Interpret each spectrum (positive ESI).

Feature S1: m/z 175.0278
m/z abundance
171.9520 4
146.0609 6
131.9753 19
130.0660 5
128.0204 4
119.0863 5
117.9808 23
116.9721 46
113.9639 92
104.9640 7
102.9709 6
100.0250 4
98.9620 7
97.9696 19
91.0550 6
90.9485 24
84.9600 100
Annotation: Reads as inorganic or metal-containing ion. Eluted at 9.1 min.

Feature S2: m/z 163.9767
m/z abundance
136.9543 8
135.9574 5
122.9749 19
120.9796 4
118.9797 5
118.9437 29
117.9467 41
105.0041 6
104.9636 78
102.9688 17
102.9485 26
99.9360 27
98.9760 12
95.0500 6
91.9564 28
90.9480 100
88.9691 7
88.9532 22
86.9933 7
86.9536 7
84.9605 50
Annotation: Reads as inorganic or metal-containing ion. Eluted at 9.0 min.

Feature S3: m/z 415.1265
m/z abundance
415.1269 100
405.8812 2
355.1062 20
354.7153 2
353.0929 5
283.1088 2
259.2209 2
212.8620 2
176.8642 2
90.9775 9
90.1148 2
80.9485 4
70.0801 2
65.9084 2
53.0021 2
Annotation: Tentative composition C22H20N2NaO5+. Eluted at 9.2 min.

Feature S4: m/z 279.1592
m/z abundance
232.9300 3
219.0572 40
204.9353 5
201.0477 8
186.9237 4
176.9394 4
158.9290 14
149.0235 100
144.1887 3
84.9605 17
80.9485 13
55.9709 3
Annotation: Likely formula C16H22O4 ([M+H]+, ion C16H23O4+). Likely class: Benzene and substituted derivatives. Eluted at 9.1 min.
Annotated peaks: m/z 149.0235 C8H5O3+
Ranked candidates for C16H22O4 [M+H]+: 0.30 Dibutyl phthalate, CCCCOC(=O)c1ccccc1C(=O)OCCCC; 0.08 Diisobutyl phthalate, CC(C)COC(=O)c1ccccc1C(=O)OCC(C)C; 0.62 none of these

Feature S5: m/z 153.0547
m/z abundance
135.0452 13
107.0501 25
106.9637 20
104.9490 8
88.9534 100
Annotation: Ion formula C8H9O3+; adduct and structure open. Much of the strong signal is not assigned to this ion. Eluted at 9.1 min.

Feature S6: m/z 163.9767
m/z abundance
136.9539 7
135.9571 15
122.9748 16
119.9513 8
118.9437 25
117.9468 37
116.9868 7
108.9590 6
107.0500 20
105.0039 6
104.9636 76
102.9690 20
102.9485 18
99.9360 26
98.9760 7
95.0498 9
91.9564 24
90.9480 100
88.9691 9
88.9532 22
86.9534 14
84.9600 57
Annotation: Reads as inorganic or metal-containing ion. Eluted at 9.1 min.

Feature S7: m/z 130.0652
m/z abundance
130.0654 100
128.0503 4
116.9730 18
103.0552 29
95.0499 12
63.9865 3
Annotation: Ion formula C9H8N+; adduct and structure open. Eluted at 9.0 min.

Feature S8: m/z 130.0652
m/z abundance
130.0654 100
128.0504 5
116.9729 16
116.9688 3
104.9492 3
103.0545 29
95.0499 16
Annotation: Ion formula C9H8N+; adduct and structure open. Eluted at 9.1 min.

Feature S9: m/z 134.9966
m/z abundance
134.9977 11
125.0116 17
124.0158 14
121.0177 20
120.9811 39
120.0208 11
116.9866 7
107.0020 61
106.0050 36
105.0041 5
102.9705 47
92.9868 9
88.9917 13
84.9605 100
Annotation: Probably not a sample metabolite as such: calcium adduct ion, CaC2H7O4+. Eluted at 9.0 min.

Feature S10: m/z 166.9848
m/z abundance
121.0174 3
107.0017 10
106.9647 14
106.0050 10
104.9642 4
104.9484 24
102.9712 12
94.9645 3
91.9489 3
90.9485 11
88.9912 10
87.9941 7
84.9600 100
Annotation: Reads as inorganic or metal-containing ion. Eluted at 8.9 min.

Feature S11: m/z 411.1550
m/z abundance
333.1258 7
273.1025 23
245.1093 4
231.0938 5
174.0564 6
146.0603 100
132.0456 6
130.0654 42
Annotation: Likely formula C22H22N2O6 ([M+H]+, ion C22H23N2O6+). Eluted at 9.0 min.
Annotated peaks: m/z 273.1025 C18H13N2O+; m/z 174.0564 C10H8NO2+; m/z 146.0603 C9H8NO+; m/z 132.0456 C8H6NO+; m/z 130.0654 C9H8N+

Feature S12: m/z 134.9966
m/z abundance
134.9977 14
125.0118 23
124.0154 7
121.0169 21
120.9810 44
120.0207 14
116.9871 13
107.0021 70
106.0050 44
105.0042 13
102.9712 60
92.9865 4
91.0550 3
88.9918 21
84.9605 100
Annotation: Probably not a sample metabolite as such: calcium adduct ion, CaC2H7O4+. Eluted at 9.0 min.

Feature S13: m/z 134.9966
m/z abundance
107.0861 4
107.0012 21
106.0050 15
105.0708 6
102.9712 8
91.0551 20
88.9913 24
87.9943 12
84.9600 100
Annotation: Probably not a sample metabolite as such: calcium adduct ion, CaC2H7O4+. Eluted at 9.1 min.

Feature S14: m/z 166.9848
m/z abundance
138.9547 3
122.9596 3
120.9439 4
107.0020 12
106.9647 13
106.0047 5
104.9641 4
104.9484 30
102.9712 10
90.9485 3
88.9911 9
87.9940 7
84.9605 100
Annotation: Reads as inorganic or metal-containing ion. Eluted at 9.0 min.

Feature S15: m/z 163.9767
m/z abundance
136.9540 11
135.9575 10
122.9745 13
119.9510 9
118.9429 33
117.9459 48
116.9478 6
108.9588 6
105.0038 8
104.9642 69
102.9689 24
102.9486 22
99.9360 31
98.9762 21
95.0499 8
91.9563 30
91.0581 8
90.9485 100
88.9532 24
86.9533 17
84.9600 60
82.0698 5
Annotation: Reads as inorganic or metal-containing ion. Eluted at 9.1 min.

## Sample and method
Acquired on: Thermo Fusion
Run type: standard
Material: metabolite standards
Data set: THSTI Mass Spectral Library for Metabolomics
